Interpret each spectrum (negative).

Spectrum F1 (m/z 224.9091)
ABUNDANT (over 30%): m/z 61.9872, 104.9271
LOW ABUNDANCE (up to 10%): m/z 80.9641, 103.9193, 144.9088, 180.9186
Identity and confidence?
Reads as inorganic or metal-containing ion. Eluted at 292 s. CE 30.

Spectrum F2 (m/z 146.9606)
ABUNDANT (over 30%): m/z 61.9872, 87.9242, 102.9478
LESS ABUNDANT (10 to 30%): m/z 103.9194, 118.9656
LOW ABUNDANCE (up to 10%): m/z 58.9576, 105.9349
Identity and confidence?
Reads as inorganic or metal-containing ion. The spectrum may be mixed. Eluted at 293 s. CE 30.

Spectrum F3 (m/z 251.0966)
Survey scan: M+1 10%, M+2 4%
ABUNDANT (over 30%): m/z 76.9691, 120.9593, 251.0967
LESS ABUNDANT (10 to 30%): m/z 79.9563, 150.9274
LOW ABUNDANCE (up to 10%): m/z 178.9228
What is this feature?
Formula candidates: C10H19O5S-, score 0.37. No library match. Eluted at 294 s. CE 30.

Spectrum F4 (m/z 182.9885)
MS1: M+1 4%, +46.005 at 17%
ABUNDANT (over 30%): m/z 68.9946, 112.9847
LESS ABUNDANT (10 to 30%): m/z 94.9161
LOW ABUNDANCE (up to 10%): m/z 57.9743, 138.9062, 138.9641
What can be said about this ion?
Reads as inorganic or metal-containing ion. This scan alone may not settle the call. Eluted at 294 s. CE 30.

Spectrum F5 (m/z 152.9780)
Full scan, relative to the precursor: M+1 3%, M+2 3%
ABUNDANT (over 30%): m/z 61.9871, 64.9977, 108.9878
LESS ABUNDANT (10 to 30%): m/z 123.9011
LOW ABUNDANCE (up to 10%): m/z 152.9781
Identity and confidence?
Reads as inorganic or metal-containing ion. Eluted at 294 s. CE 30.

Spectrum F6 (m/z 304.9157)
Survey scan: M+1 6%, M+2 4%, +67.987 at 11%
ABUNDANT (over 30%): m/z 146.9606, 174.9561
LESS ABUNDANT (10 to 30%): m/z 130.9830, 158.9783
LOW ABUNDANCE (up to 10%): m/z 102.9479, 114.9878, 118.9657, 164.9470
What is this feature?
Reads as inorganic or metal-containing ion. Eluted at 294 s. CE 30.

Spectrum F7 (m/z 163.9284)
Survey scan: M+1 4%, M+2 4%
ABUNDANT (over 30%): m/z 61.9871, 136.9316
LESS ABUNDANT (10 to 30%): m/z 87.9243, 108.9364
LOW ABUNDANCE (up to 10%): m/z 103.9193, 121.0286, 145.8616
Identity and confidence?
Reads as inorganic or metal-containing ion. Eluted at 294 s. CE 30.

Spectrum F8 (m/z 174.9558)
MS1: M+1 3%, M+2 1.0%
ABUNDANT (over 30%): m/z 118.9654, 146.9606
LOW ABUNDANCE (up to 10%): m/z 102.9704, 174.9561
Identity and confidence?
Reads as inorganic or metal-containing ion. Eluted at 295 s. CE 30.

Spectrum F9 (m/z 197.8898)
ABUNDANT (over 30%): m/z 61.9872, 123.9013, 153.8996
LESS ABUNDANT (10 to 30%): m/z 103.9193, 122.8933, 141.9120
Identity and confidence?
Reads as inorganic or metal-containing ion. Eluted at 295 s. CE 30.

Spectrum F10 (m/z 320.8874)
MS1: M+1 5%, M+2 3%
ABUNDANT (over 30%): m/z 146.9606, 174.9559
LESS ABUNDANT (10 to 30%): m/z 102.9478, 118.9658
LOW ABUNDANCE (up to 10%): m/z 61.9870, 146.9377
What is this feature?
Reads as inorganic or metal-containing ion. Eluted at 296 s. CE 30.

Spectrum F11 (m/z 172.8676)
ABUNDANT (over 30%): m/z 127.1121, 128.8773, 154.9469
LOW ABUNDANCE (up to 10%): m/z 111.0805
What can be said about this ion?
Reads as inorganic or metal-containing ion. This scan alone may not settle the call. The spectrum may be mixed. Eluted at 297 s. CE 30.

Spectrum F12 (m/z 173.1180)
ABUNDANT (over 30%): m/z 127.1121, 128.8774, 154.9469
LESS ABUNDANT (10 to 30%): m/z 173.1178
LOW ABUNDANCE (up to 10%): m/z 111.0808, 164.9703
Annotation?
The ion is C9H17O3-. Much of the strong signal is not assigned to this ion. The spectrum may be mixed. Eluted at 297 s. CE 30.

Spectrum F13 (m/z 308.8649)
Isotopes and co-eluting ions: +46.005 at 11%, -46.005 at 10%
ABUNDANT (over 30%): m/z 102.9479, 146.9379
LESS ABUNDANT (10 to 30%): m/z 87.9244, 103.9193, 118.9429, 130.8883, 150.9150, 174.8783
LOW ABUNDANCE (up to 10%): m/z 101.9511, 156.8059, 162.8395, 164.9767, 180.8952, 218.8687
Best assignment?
Reads as inorganic or metal-containing ion. Eluted at 297 s. CE 30.

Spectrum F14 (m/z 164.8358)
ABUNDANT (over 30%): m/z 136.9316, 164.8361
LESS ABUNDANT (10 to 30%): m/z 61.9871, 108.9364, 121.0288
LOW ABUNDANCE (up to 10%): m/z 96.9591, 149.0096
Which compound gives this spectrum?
Reads as inorganic or metal-containing ion. The spectrum may be mixed. Eluted at 298 s. CE 30.

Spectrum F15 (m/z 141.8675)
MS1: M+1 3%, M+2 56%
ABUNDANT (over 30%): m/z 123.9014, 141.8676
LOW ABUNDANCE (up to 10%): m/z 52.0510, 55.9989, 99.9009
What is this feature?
Reads as inorganic or metal-containing ion. Eluted at 299 s. CE 30.

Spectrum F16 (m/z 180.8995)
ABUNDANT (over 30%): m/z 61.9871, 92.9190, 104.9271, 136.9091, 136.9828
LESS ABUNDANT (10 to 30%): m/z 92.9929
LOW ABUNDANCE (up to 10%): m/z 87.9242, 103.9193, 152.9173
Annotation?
Reads as inorganic or metal-containing ion. The spectrum may be mixed. Eluted at 303 s. CE 30.

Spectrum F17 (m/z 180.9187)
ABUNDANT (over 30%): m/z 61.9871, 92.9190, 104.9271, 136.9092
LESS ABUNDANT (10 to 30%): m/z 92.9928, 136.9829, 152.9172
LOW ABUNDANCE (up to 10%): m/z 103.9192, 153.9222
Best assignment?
Reads as inorganic or metal-containing ion. The spectrum may be mixed. Eluted at 303 s. CE 30.

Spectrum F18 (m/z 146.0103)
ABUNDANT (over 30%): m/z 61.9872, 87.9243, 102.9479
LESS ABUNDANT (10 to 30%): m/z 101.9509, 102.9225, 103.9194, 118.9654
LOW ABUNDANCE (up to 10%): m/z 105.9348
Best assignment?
Reads as inorganic or metal-containing ion. The spectrum may be mixed. Eluted at 303 s. CE 30.

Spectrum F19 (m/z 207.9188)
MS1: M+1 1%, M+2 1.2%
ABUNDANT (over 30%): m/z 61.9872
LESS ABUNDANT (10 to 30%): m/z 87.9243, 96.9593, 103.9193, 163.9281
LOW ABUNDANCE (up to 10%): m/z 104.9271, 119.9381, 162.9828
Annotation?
Reads as inorganic or metal-containing ion. Eluted at 304 s. CE 30.

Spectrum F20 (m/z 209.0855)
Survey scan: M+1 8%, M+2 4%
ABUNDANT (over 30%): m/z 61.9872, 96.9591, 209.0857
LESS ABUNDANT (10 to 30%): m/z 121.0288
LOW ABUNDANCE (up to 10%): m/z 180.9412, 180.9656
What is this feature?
Reads as inorganic or metal-containing ion. Eluted at 306 s. CE 30.

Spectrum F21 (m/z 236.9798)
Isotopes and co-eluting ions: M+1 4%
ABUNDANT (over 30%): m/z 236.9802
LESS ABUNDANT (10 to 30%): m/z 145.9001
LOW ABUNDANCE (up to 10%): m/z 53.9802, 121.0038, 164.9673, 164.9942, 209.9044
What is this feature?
Reads as inorganic or metal-containing ion. Eluted at 309 s. CE 30.

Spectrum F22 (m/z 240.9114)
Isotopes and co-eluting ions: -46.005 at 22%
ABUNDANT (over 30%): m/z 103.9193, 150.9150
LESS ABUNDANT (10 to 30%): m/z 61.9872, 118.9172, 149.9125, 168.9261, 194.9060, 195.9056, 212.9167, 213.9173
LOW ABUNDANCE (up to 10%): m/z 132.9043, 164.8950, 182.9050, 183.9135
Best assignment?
Reads as inorganic or metal-containing ion. Eluted at 311 s. CE 30.

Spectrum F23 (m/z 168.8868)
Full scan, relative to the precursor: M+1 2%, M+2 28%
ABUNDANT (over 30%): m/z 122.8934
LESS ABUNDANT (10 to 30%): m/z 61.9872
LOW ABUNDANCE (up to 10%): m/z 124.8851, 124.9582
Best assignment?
Reads as inorganic or metal-containing ion. Eluted at 312 s. CE 30.

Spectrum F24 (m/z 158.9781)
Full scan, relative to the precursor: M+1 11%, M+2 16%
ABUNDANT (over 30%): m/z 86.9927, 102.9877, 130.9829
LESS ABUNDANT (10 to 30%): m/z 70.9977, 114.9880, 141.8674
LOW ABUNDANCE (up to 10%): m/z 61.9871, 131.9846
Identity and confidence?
Neutral losses: CO to 130.9829, CO2 to 114.9880. Formula: undetermined. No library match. Eluted at 312 s. CE 30.

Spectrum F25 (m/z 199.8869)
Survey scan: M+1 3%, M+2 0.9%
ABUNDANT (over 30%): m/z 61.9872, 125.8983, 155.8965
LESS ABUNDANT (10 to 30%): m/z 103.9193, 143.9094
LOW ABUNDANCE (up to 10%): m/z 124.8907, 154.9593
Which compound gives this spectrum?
Reads as inorganic or metal-containing ion. Eluted at 312 s. CE 30.

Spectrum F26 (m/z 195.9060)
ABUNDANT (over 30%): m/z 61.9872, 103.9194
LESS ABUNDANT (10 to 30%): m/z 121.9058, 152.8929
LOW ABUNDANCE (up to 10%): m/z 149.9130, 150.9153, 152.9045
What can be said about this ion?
Reads as inorganic or metal-containing ion. The spectrum may be mixed. Eluted at 313 s. CE 30.

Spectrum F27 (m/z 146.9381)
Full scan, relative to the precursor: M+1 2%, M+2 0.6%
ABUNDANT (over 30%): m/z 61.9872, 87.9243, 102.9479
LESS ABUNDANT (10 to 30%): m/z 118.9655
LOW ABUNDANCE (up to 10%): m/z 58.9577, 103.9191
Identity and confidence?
Reads as inorganic or metal-containing ion. Eluted at 313 s. CE 30.

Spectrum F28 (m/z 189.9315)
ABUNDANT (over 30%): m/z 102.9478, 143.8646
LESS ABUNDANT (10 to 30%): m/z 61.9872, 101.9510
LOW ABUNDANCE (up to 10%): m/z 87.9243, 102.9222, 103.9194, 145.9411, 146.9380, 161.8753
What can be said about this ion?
Reads as inorganic or metal-containing ion. The spectrum may be mixed. Eluted at 313 s. CE 30.

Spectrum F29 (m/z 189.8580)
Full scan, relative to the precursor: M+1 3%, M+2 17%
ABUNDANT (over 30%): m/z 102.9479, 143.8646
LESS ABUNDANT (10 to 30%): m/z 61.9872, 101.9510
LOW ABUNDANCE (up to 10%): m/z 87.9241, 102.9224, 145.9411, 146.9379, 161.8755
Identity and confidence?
Reads as inorganic or metal-containing ion. Eluted at 314 s. CE 30.

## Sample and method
Instrument: Thermo Q Exactive Orbitrap
Preparation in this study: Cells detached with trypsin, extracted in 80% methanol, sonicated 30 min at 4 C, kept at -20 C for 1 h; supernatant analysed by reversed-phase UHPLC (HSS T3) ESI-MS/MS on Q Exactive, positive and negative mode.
Run type: pooled QC
Method: negative mode, reversed phase
This injection: material: Cultured cells; chromatography: Reversed phase; Acquity UPLC HSS T3 (150 x 2.1mm,1.8um)
Title: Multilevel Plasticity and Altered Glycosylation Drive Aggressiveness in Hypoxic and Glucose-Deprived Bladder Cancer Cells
